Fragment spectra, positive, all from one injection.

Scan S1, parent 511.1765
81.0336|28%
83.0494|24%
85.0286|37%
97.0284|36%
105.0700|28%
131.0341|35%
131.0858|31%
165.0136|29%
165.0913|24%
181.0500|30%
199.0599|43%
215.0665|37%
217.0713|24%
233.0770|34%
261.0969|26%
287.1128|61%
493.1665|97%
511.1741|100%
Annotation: Losses from the precursor: H2O to 493.1665. By mass alone: 165.0913 C10H13O2+, 131.0858 C10H11+, 131.0341 C5H7O4+, 105.0700 C8H9+, 97.0284 C5H5O2+, 85.0286 C4H5O2+, 83.0494 C5H7O+, 81.0336 C5H5O+. RT = 1.4 min

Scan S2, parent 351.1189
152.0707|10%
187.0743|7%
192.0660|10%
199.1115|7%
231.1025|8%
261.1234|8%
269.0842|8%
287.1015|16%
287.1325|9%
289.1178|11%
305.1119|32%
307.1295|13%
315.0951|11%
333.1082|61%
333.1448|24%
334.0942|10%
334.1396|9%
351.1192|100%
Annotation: Tentative composition C16H19N2O7+. RT = 1.5 min.
Peaks:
  351.1192: C16H19N2O7+ precursor
  333.1082: C16H17N2O6+
  307.1295: C15H19N2O5+
  289.1178: C15H17N2O4+
  261.1234: C14H17N2O3+
  231.1025: C14H15O3+
  199.1115: C14H15O+
  192.0660: C10H10NO3+
  152.0707: C8H10NO2+

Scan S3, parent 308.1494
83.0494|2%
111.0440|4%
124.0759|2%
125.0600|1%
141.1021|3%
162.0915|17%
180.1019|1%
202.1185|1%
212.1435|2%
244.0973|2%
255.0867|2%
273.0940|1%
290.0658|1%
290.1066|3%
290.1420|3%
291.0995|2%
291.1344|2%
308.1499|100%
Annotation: Probably not a sample metabolite as such: calcium adduct ion, CaC13H27NO3Na+. RT = 1.9 min

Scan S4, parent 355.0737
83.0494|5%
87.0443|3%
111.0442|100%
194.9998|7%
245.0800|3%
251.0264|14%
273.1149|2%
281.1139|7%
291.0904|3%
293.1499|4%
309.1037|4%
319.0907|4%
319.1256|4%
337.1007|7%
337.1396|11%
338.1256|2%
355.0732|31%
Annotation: By mass alone: 111.0442 C6H7O2+, 83.0494 C5H7O+. Candidate ion formulas, none certain: C19H16O5P+ (51% of fragment height). RT = 2.1 min

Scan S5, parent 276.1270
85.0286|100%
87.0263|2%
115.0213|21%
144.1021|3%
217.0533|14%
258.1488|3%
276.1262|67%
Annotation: Tentative composition C12H22NO4S+. RT = 2.3 min.
Peaks:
  276.1262: C12H22NO4S+ precursor
  217.0533: C9H13O4S+
  115.0213: C5H7OS+
  85.0286: C4H5O2+

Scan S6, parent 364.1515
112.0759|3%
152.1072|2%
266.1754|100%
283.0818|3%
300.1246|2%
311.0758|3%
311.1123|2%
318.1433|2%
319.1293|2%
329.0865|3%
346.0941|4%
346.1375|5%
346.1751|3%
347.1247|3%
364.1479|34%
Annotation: Losses from the precursor: H3PO4 to 266.1754. Candidate ion formulas, none certain: C15H27NO7P+ (53% of fragment height). RT = 2.4 min

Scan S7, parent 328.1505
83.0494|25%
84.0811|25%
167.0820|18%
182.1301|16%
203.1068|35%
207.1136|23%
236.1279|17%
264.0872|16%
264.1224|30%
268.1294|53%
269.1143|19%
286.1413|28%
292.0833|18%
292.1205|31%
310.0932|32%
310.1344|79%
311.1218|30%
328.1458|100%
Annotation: Losses from the precursor: C2H2O to 286.1413, C2H4O2 to 268.1294. By mass alone: 167.0820 C8H11N2O2+, 84.0811 C5H10N+, 83.0494 C5H7O+. Possible markers: 84.0811 (lysine or pipecolate immonium). RT = 2.5 min

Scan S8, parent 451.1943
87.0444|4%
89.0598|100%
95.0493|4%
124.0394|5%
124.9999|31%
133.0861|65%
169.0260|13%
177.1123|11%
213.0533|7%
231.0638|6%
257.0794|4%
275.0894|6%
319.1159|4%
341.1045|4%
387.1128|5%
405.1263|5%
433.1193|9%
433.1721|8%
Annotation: Ion C16H36O12P+, likely [M+H]+ of C16H35O12P; structure open. Likely class: Organic phosphoric acids and derivatives. A better scan would help confirm this. RT = 2.6 min.
Peaks:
  275.0894: C8H20O8P+
  257.0794: C8H18O7P+
  231.0638: C6H16O7P+
  213.0533: C6H14O6P+
  177.1123: C8H17O4+
  169.0260: C4H10O5P+
  133.0861: C6H13O3+
  124.9999: C2H6O4P+
  95.0493: C6H7O+
  89.0598: C4H9O2+
Ranked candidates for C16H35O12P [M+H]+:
  O=P(O)(O)OCCOCCOCCOCCOCCOCCOCCOCCO (in silico): 0.08
  O=P(O)(OCCOCCOCCOCCO)OCCOCCOCCOCCO (in silico): 0.05
  other: 0.87

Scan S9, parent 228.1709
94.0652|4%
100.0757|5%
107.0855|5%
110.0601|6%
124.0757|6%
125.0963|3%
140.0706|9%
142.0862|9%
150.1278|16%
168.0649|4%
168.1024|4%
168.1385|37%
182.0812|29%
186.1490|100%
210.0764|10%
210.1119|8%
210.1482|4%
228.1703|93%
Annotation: Tentative composition C11H22N3O2+. RT = 2.7 min.
Peaks:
  228.1703: C11H22N3O2+ precursor
  186.1490: C10H20NO2+
  168.1385: C10H18NO+
  168.1024: C9H14NO2+
  150.1278: C10H16N+
  142.0862: C7H12NO2+
  140.0706: C7H10NO2+
  124.0757: C7H10NO+
  110.0601: C6H8NO+
  107.0855: C8H11+
  100.0757: C5H10NO+

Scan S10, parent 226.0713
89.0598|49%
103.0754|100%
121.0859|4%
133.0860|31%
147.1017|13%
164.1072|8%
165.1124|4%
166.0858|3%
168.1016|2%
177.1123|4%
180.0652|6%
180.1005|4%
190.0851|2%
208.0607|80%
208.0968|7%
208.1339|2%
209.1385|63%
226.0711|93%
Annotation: Ion C10H12NO5+, likely [M+H]+ of C10H11NO5; structure open. RT = 2.8 min

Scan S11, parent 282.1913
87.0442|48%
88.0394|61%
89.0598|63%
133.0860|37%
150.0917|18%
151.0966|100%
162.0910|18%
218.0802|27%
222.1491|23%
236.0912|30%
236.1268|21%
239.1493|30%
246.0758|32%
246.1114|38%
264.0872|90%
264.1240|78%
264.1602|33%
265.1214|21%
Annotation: Ion formula C12H28NO6+; adduct and structure open. A better scan would help confirm this. RT = 2.8 min

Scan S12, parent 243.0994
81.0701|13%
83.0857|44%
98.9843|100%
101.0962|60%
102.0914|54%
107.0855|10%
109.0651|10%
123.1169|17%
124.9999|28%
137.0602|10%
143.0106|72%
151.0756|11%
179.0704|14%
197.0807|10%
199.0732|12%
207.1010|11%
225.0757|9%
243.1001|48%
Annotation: Tentatively 2-butoxyethyl 2-hydroxyethyl hydrogen phosphate, CCCCOCCOP(=O)(O)OCCO (C8H19O6P, [M+H]+). Likely class: Organic phosphoric acids and derivatives. RT = 2.8 min.
Peaks:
  243.1001: C8H20O6P+ precursor
  199.0732: C6H16O5P+
  143.0106: C2H8O5P+
  137.0602: C8H9O2+
  124.9999: C2H6O4P+
  109.0651: C7H9O+
  107.0855: C8H11+
  101.0962: C6H13O+
  98.9843: H4O4P+
  83.0857: C6H11+
  81.0701: C6H9+
Ranked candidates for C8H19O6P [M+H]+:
  2-butoxyethyl 2-hydroxyethyl hydrogen phosphate, CCCCOCCOP(=O)(O)OCCO: 0.60
  other: 0.40

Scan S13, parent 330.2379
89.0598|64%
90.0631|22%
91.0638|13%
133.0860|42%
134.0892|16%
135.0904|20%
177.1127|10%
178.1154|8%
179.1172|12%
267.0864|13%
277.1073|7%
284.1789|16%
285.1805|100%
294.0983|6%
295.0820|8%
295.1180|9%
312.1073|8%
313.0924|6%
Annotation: Tentative composition C16H32N3O4+. A better scan would help confirm this. RT = 2.9 min.
Peaks:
  285.1805: C14H25N2O4+
  179.1172: C10H15N2O+
Ranked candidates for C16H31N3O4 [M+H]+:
  CCCCC(CN(O)C=O)C(=O)NC(C(=O)N(C)C)C(C)(C)C: 0.21
  other: 0.79

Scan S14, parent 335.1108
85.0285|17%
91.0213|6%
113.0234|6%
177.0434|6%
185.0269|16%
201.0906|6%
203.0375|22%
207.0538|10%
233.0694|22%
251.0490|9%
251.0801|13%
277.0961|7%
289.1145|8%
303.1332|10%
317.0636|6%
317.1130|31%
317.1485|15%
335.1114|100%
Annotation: By mass alone: 113.0234 C5H5O3+, 85.0285 C4H5O2+. RT = 3.0 min

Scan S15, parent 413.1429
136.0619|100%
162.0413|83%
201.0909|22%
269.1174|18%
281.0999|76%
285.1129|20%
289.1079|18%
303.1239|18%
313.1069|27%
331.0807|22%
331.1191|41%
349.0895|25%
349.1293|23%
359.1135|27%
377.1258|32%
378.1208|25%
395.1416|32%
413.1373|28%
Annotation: Likely N6-Threonylcarbamoyladenosine, CC(O)C(NC(=O)Nc1ncnc2c1ncn2C1OC(CO)C(O)C1O)C(=O)O or a close isomer (C15H20N6O8, [M+H]+). Likely class: Purine nucleosides. RT = 3.0 min.
Peaks:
  413.1373: C15H21N6O8+ precursor
  349.0895: C13H13N6O6+
  281.0999: C10H13N6O4+
  162.0413: C6H4N5O+
  136.0619: C5H6N5+
Ranked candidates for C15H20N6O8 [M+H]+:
  N6-Threonylcarbamoyladenosine, CC(O)C(NC(=O)Nc1ncnc2c1ncn2C1OC(CO)C(O)C1O)C(=O)O: 0.46
  CC(O)C(NC(=O)Nc1ncnc2nc[nH]c12)C(=O)OC1OC(CO)C(O)C1O: 0.03
  other: 0.51

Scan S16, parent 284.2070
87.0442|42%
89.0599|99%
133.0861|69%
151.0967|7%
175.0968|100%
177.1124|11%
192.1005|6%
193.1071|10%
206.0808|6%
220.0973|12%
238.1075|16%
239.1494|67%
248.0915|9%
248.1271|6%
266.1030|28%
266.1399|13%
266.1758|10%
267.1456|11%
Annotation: Ion C12H30NO6+, likely [M+NH4]+ of C12H26O6; structure open. Likely class: Organooxygen compounds. RT = 3.2 min.
Peaks:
  239.1494: C10H23O6+
  151.0967: C6H15O4+
  133.0861: C6H13O3+
  89.0599: C4H9O2+
  87.0442: C4H7O2+
Ranked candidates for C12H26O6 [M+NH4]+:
  3,6,9,12,15-Pentaoxaheptadecan-1-ol, CCOCCOCCOCCOCCOCCO: 0.41
  other: 0.59

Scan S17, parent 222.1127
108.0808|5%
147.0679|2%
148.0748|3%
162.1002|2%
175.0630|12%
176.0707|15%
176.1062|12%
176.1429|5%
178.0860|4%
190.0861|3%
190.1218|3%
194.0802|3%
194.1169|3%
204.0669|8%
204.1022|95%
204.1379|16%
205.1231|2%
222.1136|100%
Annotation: Ion C12H16NO3+, likely [M+H]+ of C12H15NO3; structure open. RT = 3.4 min.
Peaks:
  222.1136: C12H16NO3+ precursor
  204.1022: C12H14NO2+
  176.1062: C11H14NO+
  176.0707: C10H10NO2+
  175.0630: C10H9NO2+•
  108.0808: C7H10N+

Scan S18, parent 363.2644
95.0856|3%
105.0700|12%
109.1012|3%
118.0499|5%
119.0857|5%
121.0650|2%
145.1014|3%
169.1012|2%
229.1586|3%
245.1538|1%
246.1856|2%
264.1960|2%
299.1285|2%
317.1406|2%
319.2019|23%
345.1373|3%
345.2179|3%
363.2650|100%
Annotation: Tentative composition C21H35N2O3+. RT = 4.2 min.
Peaks:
  363.2650: C21H35N2O3+ precursor
  319.2019: C18H27N2O3+
  264.1960: C16H26NO2+
  246.1856: C16H24NO+
  245.1538: C16H21O2+
  229.1586: C16H21O+
  169.1012: C13H13+
  145.1014: C11H13+
  121.0650: C8H9O+
  119.0857: C9H11+
  118.0499: C4H8NO3+
  109.1012: C8H13+
  105.0700: C8H9+
  95.0856: C7H11+

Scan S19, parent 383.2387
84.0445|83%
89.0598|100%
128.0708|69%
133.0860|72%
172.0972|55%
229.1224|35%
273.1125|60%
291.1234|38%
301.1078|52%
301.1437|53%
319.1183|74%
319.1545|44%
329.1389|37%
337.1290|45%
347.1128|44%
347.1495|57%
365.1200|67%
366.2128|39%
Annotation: Tentative composition C16H35N2O8+. This ion alone may not settle the call. Much of the strong signal is not assigned to this ion. RT = 4.3 min

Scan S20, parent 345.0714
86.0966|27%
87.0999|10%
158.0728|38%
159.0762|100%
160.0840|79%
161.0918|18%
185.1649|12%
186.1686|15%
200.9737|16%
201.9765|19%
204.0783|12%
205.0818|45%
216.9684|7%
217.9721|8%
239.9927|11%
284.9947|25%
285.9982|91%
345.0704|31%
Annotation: Losses from the precursor: C3H9N to 285.9982. By mass alone: 161.0918 C6H13N2O3+, 159.0762 C6H11N2O3+, 86.0966 C5H12N+. Possible markers: 86.0966 (leucine or isoleucine immonium). Candidate ion formulas, none certain: C16H13N2O7+ (54% of fragment height). RT = 4.5 min

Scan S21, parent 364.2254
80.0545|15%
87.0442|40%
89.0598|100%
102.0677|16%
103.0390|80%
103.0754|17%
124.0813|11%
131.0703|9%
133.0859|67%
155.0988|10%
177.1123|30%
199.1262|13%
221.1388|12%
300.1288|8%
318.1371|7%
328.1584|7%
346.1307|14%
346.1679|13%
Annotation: By mass alone: 133.0859 C6H13O3+, 131.0703 C6H11O3+, 103.0754 C5H11O2+, 103.0390 C4H7O3+, 89.0598 C4H9O2+, 87.0442 C4H7O2+. Possible markers: 133.0859 (polyethylene glycol unit), 89.0598 (polyethylene glycol unit). RT = 5.0 min

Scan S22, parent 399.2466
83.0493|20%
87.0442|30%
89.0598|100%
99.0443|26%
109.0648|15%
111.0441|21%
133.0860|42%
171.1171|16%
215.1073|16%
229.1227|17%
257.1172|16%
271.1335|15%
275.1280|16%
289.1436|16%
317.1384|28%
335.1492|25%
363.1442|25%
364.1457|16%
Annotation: By mass alone: 171.1171 C13H15+, 133.0860 C6H13O3+, 111.0441 C6H7O2+, 109.0648 C7H9O+, 99.0443 C5H7O2+, 89.0598 C4H9O2+, 87.0442 C4H7O2+, 83.0493 C5H7O+. Possible markers: 133.0860 (polyethylene glycol unit), 89.0598 (polyethylene glycol unit). RT = 5.0 min

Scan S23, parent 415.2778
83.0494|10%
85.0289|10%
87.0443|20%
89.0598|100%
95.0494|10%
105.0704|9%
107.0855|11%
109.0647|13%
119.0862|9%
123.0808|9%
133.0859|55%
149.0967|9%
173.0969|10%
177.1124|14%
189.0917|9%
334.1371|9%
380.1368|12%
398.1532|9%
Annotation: By mass alone: 133.0859 C6H13O3+, 123.0808 C8H11O+, 109.0647 C7H9O+, 107.0855 C8H11+, 105.0704 C8H9+, 95.0494 C6H7O+, 89.0598 C4H9O2+, 87.0443 C4H7O2+, 85.0289 C4H5O2+, 83.0494 C5H7O+. Possible markers: 133.0859 (polyethylene glycol unit), 89.0598 (polyethylene glycol unit). RT = 5.1 min

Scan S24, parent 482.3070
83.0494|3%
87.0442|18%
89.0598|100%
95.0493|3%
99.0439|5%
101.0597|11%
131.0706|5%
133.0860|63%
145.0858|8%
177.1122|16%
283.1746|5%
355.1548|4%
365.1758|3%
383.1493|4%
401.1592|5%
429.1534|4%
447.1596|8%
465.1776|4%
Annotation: By mass alone: 145.0858 C7H13O3+, 133.0860 C6H13O3+, 101.0597 C5H9O2+, 99.0439 C5H7O2+, 89.0598 C4H9O2+, 87.0442 C4H7O2+. Possible markers: 133.0860 (polyethylene glycol unit), 89.0598 (polyethylene glycol unit). RT = 5.2 min

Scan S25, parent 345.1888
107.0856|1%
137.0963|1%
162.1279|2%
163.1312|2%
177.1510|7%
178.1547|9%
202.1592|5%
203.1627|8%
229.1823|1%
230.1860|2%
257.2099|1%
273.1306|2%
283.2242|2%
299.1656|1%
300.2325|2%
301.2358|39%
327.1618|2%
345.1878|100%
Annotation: Ion formula C15H30NaO7+; adduct and structure open. This ion alone may not settle the call. RT = 5.2 min

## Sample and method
Source given for the study: environmental samples
Instrument: Q Exactive
Study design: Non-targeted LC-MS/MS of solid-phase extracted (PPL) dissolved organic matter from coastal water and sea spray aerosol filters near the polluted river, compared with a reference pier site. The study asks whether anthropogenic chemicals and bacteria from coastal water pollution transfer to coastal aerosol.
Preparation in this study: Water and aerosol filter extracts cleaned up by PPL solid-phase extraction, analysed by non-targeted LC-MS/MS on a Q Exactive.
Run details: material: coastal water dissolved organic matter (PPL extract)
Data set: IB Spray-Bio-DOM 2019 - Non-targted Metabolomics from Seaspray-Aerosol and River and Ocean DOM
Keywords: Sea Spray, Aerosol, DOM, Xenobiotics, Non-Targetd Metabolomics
